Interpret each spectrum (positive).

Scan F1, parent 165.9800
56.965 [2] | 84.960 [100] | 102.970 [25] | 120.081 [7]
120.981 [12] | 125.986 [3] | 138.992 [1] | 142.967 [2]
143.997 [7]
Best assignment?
Reads as inorganic or metal-containing ion. (p = 0.80). RT 12.2 min.

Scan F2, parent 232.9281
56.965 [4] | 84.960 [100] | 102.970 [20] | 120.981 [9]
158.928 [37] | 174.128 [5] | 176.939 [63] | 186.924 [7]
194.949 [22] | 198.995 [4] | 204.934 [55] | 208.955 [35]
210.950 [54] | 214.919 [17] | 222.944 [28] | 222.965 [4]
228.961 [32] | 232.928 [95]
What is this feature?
Reads as inorganic or metal-containing ion. (p = 0.80). RT 12.2 min.

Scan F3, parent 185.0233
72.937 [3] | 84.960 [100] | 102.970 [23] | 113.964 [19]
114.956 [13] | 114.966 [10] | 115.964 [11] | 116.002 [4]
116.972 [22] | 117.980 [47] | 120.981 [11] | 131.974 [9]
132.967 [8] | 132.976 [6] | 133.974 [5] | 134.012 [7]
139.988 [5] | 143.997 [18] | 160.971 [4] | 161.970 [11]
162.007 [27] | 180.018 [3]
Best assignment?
Reads as inorganic or metal-containing ion. (p = 0.80). RT 12.3 min.

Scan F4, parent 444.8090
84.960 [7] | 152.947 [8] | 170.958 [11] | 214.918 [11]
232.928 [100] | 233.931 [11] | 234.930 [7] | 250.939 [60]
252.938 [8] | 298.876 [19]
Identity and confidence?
Reads as inorganic or metal-containing ion. (p = 0.80). RT 12.1 min.

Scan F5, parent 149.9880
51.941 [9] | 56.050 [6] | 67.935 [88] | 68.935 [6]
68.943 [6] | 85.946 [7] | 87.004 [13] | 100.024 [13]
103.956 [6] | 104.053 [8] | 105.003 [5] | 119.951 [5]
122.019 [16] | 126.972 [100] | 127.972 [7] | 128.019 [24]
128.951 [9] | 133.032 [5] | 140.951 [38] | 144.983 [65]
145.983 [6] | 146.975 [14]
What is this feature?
Reads as inorganic or metal-containing ion. (p = 0.80). RT 12.1 min.

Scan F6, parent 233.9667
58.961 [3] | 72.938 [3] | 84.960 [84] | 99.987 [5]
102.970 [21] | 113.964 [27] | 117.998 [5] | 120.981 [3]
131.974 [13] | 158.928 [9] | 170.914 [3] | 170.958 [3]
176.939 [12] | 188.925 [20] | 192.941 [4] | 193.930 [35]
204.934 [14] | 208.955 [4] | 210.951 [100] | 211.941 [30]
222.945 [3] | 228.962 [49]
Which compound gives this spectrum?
Reads as inorganic or metal-containing ion. (p = 0.80). RT 12.1 min.

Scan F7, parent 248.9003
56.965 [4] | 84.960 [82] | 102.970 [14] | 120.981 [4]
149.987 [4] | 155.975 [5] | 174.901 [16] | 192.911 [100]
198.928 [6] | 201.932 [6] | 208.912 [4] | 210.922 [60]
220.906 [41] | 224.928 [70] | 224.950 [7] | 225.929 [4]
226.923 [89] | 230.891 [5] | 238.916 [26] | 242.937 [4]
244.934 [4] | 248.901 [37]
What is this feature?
Reads as inorganic or metal-containing ion. (p = 0.80). RT 12.2 min.

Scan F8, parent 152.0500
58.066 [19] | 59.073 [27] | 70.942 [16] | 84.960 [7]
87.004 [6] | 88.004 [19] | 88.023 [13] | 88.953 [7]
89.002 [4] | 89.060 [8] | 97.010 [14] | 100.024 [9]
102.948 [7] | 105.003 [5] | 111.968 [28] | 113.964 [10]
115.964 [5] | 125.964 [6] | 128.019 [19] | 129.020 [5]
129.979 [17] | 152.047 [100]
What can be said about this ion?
By mass alone: 89.060 C4H9O2+, 58.066 C3H8N+. No formula scored well. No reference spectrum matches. RT 12.2 min.

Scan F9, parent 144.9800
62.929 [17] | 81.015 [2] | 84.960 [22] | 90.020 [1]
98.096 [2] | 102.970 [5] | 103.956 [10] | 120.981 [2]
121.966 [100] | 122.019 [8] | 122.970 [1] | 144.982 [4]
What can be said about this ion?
Reads as inorganic or metal-containing ion. (p = 0.80). RT 12.1 min.

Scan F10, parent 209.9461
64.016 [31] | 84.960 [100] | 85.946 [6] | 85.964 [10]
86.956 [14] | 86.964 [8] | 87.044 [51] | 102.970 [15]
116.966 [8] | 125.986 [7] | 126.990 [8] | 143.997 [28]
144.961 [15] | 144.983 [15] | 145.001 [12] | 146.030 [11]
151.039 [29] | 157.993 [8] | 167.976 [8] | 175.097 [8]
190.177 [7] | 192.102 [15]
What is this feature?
Reads as inorganic or metal-containing ion. This scan alone may not settle the call. (p = 0.78). RT 12.2 min.

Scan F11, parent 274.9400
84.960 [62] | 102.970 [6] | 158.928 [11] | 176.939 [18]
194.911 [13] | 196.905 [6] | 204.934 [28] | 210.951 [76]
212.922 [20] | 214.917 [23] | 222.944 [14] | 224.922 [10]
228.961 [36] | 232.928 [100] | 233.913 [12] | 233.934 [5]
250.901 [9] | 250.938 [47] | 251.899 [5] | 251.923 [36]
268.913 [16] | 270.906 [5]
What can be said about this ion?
Reads as inorganic or metal-containing ion. (p = 0.80). RT 12.2 min.

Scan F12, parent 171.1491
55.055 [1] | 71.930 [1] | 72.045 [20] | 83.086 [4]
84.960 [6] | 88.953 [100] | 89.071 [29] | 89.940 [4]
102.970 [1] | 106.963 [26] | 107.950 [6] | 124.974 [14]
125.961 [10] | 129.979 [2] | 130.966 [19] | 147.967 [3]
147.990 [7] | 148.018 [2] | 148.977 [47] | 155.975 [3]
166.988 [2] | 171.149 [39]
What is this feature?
Composition C9H19N2O+; not identified further. This scan alone may not settle the call. Much of the strong signal is not assigned to this ion. RT 12.2 min.

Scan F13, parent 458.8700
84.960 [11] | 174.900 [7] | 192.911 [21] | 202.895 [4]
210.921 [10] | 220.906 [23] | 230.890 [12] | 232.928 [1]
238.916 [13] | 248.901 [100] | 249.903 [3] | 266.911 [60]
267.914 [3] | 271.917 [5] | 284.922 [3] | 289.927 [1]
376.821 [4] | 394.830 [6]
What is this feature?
Reads as inorganic or metal-containing ion. (p = 0.80). RT 12.1 min.

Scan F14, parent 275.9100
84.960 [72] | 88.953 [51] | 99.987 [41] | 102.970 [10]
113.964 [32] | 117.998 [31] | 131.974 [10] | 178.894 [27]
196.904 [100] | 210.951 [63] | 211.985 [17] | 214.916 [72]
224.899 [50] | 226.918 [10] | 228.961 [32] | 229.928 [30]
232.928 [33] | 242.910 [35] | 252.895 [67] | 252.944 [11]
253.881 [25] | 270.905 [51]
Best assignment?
Reads as inorganic or metal-containing ion. (p = 0.80). RT 12.1 min.

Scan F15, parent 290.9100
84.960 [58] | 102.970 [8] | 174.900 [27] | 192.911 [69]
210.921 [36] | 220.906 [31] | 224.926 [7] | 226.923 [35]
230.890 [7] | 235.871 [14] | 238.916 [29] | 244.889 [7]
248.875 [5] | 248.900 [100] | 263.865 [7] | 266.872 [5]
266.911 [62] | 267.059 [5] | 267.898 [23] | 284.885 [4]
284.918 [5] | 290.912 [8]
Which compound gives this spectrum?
Reads as inorganic or metal-containing ion. (p = 0.80). RT 12.1 min.

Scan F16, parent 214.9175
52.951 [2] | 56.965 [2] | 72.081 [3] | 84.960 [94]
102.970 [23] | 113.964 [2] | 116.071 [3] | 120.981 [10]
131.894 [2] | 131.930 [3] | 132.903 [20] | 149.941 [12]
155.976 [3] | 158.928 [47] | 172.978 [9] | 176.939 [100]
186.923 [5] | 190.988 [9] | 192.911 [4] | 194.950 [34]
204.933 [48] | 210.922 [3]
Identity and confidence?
Reads as inorganic or metal-containing ion. (p = 0.80). RT 12.1 min.

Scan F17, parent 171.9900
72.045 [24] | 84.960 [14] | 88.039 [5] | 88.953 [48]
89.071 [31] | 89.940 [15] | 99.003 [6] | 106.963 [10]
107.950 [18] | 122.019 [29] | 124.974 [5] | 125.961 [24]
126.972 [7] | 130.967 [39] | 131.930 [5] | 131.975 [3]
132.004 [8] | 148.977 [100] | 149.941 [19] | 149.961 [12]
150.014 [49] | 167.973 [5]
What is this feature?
Probably not a sample metabolite as such: iron adduct ion, FeC2H9N2O2Na+. (p = 0.94). RT 12.3 min.

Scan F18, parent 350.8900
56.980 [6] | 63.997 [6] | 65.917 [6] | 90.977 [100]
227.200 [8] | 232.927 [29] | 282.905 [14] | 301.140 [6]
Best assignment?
Reads as inorganic or metal-containing ion. (p = 0.80). RT 12.2 min.

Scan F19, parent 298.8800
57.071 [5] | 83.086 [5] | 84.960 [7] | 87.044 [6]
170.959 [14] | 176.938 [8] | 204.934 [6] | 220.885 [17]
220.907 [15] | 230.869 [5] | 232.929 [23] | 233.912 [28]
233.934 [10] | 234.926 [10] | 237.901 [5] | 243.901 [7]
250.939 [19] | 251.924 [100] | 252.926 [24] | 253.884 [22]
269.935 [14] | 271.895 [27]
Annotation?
Reads as inorganic or metal-containing ion. (p = 0.80). RT 12.2 min.

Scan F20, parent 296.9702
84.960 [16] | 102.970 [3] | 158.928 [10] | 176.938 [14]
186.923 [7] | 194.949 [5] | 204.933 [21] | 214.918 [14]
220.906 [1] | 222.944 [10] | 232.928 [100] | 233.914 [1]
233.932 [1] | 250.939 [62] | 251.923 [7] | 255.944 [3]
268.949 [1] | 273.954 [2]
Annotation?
Reads as inorganic or metal-containing ion. (p = 0.80). RT 12.1 min.

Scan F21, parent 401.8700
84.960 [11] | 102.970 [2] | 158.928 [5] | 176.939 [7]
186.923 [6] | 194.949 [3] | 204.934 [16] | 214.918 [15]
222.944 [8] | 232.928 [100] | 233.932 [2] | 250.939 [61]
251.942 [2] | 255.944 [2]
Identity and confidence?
Reads as inorganic or metal-containing ion. (p = 0.80). RT 12.1 min.

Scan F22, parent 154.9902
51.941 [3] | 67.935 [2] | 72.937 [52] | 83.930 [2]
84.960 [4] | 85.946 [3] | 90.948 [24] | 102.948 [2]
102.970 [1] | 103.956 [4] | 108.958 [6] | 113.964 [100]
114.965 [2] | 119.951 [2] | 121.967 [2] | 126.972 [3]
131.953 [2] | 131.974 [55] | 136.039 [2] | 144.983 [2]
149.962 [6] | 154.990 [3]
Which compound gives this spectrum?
Reads as inorganic or metal-containing ion. (p = 0.80). RT 12.2 min.

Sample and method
Sample origin: Homo sapiens
MS platform: Q Exactive
Preparation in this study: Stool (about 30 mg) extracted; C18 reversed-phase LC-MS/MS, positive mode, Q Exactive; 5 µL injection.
Sample metadata: method: C18 reversed-phase, positive mode, Q Exactive; clinical group: inflammatory bowel disease; material: feces
Dataset: SEED - Hyperbaric
